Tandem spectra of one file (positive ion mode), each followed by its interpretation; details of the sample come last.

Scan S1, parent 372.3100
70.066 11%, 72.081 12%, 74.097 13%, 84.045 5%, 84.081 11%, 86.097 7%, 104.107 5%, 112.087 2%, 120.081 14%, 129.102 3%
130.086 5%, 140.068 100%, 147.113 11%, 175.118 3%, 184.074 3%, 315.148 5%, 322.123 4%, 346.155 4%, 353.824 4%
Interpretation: Tentative composition C21H42NO4+. This scan alone may not settle the call. Much of the strong signal is not assigned to this ion. RT = 3.2 min

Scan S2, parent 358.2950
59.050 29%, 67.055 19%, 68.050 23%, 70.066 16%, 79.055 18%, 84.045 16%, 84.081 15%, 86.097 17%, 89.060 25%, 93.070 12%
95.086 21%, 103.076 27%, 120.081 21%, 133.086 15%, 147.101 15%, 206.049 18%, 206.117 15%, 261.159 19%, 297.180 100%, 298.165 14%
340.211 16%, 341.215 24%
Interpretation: Tentative composition C20H40NO4+. This scan alone may not settle the call. (p = 0.82). RT = 3.2 min.
Assigned peaks: 59.050 = C3H7O+; 67.055 = C5H7+; 79.055 = C6H7+; 93.070 = C7H9+; 95.086 = C7H11+; 103.076 = C5H11O2+; 147.101 = C7H15O3+

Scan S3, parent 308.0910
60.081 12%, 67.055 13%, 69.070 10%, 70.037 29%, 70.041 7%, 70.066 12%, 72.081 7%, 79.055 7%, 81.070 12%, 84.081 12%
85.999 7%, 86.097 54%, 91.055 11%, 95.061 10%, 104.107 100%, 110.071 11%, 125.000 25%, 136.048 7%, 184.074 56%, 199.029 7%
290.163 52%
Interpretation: Low-mass fragments fit 104.107 C5H14NO+, 95.061 C5H7N2+, 91.055 C7H7+, 86.097 C5H12N+, 84.081 C5H10N+, 81.070 C6H9+, 79.055 C6H7+, 72.081 C4H10N+, 70.066 C4H8N+, 69.070 C5H9+, 67.055 C5H7+, 60.081 C3H10N+. Tentative formulas, best first: C10H18N3O6S+ (85% of fragment height). RT = 3.2 min

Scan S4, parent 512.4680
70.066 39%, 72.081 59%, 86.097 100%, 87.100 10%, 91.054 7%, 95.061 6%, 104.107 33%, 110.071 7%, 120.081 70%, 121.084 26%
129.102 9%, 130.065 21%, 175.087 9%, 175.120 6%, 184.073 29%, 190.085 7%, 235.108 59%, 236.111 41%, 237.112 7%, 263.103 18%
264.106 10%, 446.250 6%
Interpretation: Low-mass fragments fit 120.081 C8H10N+, 104.107 C5H14NO+, 95.061 C5H7N2+, 86.097 C5H12N+, 72.081 C4H10N+, 70.066 C4H8N+. RT = 3.2 min

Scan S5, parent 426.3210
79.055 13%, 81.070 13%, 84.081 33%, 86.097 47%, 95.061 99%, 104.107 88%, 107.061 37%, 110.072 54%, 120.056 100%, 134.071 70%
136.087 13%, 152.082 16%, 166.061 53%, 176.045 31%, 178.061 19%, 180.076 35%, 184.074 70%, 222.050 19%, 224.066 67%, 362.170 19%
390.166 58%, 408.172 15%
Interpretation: Low-mass fragments fit 104.107 C5H14NO+, 95.061 C5H7N2+, 86.097 C5H12N+, 84.081 C5H10N+, 81.070 C6H9+, 79.055 C6H7+. RT = 3.2 min

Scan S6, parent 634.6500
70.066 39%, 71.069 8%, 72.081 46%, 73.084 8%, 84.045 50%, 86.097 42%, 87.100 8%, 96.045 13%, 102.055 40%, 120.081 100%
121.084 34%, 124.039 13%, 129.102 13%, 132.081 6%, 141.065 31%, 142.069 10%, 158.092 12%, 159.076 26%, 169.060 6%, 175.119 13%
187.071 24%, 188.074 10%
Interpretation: Low-mass fragments fit 102.055 C4H8NO2+, 86.097 C5H12N+, 84.045 C4H6NO+, 72.081 C4H10N+, 70.066 C4H8N+. Tentative formulas, best first: C42H84NO2+ (52% of fragment height). RT = 3.2 min

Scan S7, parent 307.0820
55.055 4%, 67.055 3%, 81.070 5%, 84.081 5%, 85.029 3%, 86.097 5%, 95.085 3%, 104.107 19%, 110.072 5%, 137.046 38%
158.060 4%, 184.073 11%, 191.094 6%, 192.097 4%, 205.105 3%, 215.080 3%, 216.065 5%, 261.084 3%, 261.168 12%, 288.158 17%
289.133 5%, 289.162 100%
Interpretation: Low-mass fragments fit 104.107 C5H14NO+, 86.097 C5H12N+. RT = 3.2 min

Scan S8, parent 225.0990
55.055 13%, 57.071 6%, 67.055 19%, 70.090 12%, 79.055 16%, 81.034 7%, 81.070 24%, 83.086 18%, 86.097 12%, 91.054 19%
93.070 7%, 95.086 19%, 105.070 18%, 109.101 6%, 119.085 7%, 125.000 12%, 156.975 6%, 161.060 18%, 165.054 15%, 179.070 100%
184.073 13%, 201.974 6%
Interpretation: Likely calcium adduct ion: CaC5H19N3O4+. (p = 0.58). RT = 3.2 min

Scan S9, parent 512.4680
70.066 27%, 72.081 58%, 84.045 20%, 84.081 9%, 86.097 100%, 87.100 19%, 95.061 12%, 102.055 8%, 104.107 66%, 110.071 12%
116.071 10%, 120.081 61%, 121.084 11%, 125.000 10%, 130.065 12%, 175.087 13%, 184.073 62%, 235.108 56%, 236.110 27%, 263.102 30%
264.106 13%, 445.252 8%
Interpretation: Low-mass fragments fit 120.081 C8H10N+, 116.071 C5H10NO2+, 104.107 C5H14NO+, 102.055 C4H8NO2+, 95.061 C5H7N2+, 86.097 C5H12N+, 84.081 C5H10N+, 84.045 C4H6NO+, 72.081 C4H10N+, 70.066 C4H8N+. RT = 3.2 min

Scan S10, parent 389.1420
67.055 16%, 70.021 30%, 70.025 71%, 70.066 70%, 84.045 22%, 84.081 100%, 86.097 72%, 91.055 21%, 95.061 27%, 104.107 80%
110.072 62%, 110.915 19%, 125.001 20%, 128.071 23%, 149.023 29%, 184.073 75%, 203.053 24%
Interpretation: Low-mass fragments fit 104.107 C5H14NO+, 95.061 C5H7N2+, 91.055 C7H7+, 86.097 C5H12N+, 84.081 C5H10N+, 84.045 C4H6NO+, 70.066 C4H8N+, 67.055 C5H7+. RT = 3.2 min

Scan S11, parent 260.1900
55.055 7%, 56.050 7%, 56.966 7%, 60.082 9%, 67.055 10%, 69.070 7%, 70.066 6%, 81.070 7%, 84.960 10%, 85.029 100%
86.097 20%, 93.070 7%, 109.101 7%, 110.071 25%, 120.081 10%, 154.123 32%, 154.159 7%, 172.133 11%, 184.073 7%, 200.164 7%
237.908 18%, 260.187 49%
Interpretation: Low-mass fragments fit 154.159 C10H20N+, 109.101 C8H13+, 86.097 C5H12N+, 81.070 C6H9+, 70.066 C4H8N+, 69.070 C5H9+, 67.055 C5H7+, 60.082 C3H10N+, 56.050 C3H6N+, 55.055 C4H7+. RT = 3.2 min

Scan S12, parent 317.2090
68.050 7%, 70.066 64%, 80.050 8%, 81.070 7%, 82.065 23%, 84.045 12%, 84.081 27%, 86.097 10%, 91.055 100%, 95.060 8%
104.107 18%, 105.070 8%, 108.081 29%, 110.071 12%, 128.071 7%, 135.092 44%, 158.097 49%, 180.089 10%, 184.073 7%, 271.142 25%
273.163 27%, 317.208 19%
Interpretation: Low-mass fragments fit 105.070 C8H9+, 104.107 C5H14NO+, 91.055 C7H7+, 86.097 C5H12N+, 84.081 C5H10N+, 84.045 C4H6NO+, 82.065 C5H8N+, 81.070 C6H9+, 80.050 C5H6N+, 70.066 C4H8N+, 68.050 C4H6N+. RT = 3.2 min

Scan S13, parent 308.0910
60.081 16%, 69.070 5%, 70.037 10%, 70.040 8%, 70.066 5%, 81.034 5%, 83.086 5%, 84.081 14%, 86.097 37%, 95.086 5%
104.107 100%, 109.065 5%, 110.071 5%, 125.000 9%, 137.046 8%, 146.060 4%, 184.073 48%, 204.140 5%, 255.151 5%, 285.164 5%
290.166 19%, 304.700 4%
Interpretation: Low-mass fragments fit 104.107 C5H14NO+, 95.086 C7H11+, 86.097 C5H12N+, 84.081 C5H10N+, 69.070 C5H9+, 60.081 C3H10N+. Tentative formulas, best first: C10H18N3O6S+ (80% of fragment height). RT = 3.2 min

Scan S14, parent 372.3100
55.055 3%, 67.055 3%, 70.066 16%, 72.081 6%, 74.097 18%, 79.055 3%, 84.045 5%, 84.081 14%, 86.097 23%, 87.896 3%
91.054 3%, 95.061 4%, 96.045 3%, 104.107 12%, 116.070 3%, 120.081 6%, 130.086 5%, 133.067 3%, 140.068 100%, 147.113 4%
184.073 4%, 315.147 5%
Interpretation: Tentative composition C21H42NO4+. This scan alone may not settle the call. Much of the strong signal is not assigned to this ion. RT = 3.2 min

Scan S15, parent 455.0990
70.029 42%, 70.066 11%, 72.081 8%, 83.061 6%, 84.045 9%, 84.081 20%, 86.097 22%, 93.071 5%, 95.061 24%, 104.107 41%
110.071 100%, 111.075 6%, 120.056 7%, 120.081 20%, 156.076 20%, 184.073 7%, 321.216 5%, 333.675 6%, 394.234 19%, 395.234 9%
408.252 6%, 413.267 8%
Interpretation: Low-mass fragments fit 104.107 C5H14NO+, 95.061 C5H7N2+, 86.097 C5H12N+, 84.081 C5H10N+, 84.045 C4H6NO+, 83.061 C4H7N2+, 72.081 C4H10N+, 70.066 C4H8N+, 70.029 C3H4NO+. RT = 3.2 min

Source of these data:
Sample origin: Papio
MS platform: Q Exactive
Preparation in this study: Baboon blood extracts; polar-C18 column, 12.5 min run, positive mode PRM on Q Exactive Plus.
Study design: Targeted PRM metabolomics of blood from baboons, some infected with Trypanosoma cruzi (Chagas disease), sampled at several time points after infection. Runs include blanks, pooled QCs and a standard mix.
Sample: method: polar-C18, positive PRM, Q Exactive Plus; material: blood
Study: Massive UTEP BB Pos PRM 04192019
